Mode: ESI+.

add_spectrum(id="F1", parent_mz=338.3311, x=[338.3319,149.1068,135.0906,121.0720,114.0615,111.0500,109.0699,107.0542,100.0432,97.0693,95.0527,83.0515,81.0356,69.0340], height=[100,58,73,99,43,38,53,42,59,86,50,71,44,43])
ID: Low-mass fragments fit 69.0340 C4H5O+. Formula: undetermined. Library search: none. Elutes at 8.8 min.

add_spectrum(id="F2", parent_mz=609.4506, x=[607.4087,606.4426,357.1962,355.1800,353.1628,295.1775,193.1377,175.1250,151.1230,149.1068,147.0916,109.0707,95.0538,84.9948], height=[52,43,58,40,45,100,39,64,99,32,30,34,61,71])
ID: Low-mass fragments fit 151.1230 C9H15N2+. Formula: undetermined. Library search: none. Elutes at 8.8 min.

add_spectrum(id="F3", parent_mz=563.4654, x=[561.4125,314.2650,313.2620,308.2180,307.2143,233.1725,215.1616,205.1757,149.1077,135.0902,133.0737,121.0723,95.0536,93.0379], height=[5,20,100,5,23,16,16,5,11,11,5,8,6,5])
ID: Low-mass fragments fit 149.1077 C9H13N2+. Ranked ion formulas (unconfirmed): C30H63N2O7+, score 0.28. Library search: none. Elutes at 8.8 min.

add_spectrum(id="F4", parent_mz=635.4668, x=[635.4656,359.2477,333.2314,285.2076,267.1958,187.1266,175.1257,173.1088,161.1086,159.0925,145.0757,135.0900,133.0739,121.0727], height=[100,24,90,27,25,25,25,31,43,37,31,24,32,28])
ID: Formula: undetermined. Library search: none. Elutes at 8.9 min.

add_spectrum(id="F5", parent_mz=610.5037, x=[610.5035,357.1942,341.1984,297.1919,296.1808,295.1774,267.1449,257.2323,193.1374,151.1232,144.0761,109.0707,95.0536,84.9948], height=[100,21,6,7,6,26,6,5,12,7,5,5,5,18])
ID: Low-mass fragments fit 151.1232 C9H15N2+. Formula: undetermined. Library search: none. Elutes at 8.9 min.

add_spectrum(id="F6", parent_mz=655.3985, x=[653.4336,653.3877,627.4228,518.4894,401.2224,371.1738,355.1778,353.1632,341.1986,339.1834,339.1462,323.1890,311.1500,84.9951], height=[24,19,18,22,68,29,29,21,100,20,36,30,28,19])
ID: Ion formula probably C40H56NaO6+. The call may need more than this one scan. Elutes at 9.1 min.

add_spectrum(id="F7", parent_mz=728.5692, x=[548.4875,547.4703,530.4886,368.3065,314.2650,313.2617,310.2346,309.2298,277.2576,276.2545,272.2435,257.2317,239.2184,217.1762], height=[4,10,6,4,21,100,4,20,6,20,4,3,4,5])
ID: A weak lead: HexCer 35:2;O3, C41H77NO9, [M+H]+. Estimated probability 0.54. Elutes at 9.2 min.

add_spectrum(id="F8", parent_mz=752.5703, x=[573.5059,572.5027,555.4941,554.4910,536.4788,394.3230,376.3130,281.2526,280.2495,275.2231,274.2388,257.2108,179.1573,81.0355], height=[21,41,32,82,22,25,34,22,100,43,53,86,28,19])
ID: Formula: undetermined. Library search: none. Elutes at 9.3 min.

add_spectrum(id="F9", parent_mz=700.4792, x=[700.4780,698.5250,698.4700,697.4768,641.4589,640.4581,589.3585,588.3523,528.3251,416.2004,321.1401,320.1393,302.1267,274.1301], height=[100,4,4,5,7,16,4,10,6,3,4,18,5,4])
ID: Losses from the precursor: C2H4O2 to 640.4581. Formula: undetermined. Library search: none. Elutes at 9.5 min.

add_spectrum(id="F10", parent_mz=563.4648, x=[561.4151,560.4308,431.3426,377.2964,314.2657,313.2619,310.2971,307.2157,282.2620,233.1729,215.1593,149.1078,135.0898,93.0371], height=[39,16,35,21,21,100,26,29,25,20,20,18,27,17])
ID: Low-mass fragments fit 149.1078 C9H13N2+. Formula: undetermined. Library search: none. Elutes at 9.6 min.

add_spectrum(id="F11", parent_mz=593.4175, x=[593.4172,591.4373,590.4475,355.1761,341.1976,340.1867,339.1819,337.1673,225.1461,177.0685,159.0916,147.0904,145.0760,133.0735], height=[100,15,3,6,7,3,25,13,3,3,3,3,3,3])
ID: Formula: undetermined. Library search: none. Elutes at 9.6 min.

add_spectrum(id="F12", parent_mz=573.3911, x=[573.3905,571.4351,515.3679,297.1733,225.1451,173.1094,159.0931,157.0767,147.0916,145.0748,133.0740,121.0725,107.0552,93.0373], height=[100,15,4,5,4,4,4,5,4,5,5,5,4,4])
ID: Formula: undetermined. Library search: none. Elutes at 9.7 min.

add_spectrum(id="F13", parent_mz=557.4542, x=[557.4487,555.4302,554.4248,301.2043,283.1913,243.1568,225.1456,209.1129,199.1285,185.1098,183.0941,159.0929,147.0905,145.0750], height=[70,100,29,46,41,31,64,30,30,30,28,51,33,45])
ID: Formula: undetermined. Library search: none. Elutes at 9.8 min.

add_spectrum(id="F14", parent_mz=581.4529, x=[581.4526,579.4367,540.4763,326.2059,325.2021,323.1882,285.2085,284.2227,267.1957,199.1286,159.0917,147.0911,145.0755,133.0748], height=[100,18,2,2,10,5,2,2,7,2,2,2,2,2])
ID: Formula: undetermined. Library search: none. Elutes at 9.9 min.

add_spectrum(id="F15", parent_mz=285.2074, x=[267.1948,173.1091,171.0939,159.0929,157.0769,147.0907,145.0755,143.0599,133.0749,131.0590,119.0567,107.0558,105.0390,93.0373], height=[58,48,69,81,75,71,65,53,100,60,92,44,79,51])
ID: Formula: undetermined. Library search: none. Elutes at 9.9 min.

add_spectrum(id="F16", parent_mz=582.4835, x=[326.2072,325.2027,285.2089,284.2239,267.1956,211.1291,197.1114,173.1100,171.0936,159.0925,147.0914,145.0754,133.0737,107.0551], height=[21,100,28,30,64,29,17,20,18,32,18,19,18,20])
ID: Formula: undetermined. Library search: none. Elutes at 9.9 min.

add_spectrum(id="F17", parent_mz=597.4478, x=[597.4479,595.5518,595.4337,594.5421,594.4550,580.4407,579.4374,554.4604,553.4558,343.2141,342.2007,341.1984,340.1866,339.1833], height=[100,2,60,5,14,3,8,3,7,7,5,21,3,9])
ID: Losses from the precursor: H2O to 579.4374, CO2 to 553.4558. Formula: undetermined. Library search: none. Elutes at 10.0 min.

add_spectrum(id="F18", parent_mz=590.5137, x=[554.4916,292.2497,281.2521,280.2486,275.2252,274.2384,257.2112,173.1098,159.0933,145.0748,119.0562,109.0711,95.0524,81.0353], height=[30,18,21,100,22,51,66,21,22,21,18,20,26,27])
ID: Losses from the precursor: 2 H2O to 554.4916. Formula: undetermined. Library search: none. Elutes at 10.0 min.

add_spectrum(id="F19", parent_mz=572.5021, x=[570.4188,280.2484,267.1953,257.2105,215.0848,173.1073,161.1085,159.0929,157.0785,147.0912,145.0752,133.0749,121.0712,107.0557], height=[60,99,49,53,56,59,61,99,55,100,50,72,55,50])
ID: Formula: undetermined. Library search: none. Elutes at 10.1 min.

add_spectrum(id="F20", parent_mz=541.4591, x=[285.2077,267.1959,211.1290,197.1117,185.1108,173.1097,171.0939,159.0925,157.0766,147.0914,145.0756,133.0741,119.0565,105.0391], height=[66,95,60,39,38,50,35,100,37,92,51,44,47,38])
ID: Formula: undetermined. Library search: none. Elutes at 10.1 min.

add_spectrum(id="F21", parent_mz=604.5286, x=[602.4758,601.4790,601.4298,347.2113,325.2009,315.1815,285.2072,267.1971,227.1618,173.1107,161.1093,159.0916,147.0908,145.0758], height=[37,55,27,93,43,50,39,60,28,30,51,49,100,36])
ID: Formula: undetermined. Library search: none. Elutes at 10.2 min.

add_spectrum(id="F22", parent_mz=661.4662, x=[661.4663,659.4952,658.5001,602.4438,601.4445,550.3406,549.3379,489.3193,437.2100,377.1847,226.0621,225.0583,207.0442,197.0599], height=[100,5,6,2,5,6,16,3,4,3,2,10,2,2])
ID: Losses from the precursor: C2H4O2 to 601.4445. Peaks explained: 489.3193 C27H46NaO6+, 197.0599 C13H9O2+. Ion formula probably C37H66NaO8+. Elutes at 10.2 min.

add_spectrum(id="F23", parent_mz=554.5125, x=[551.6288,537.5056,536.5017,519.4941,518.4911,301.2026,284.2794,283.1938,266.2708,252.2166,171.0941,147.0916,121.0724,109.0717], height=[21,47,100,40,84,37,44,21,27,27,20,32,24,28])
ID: Losses from the precursor: H2O to 536.5017, 2 H2O to 518.4911. Formula: undetermined. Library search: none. Elutes at 10.2 min.

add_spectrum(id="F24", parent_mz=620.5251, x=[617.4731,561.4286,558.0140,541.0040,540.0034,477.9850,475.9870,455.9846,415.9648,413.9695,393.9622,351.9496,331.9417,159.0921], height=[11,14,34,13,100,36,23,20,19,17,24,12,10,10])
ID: Reads as inorganic or metal-containing ion. Estimated probability 0.80. Elutes at 10.3 min.

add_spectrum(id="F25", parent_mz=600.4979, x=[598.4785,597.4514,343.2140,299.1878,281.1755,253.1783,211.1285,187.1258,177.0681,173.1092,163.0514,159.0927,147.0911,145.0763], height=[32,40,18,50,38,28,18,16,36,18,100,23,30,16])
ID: Formula: undetermined. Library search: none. Elutes at 10.5 min.

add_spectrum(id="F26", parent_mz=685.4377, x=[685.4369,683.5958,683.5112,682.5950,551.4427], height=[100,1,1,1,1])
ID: Ion formula probably C42H63NaO4P+. Another ion of the same compound would help confirm this. Elutes at 11.0 min.

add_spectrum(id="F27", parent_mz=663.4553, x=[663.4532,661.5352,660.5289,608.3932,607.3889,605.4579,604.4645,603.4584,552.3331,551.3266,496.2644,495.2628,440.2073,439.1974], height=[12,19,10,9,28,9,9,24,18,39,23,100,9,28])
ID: Ion formula probably C42H64O4P+. The call may need more than this one scan. Elutes at 11.0 min.

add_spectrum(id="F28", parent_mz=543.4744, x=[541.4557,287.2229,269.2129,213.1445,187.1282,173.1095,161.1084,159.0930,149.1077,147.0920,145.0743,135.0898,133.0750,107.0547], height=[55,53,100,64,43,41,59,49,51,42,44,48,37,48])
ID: Low-mass fragments fit 149.1077 C9H13N2+. Formula: undetermined. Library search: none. Elutes at 11.3 min.

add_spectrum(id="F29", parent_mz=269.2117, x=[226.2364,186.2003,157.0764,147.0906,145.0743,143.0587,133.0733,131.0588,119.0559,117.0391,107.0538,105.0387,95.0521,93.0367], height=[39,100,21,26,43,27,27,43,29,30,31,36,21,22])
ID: Formula: undetermined. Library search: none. Elutes at 11.3 min.

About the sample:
Sample origin: Lobophytum sp.
MS platform: maXis
Study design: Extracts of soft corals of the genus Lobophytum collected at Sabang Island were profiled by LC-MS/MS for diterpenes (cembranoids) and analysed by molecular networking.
Material: soft coral extract
Project: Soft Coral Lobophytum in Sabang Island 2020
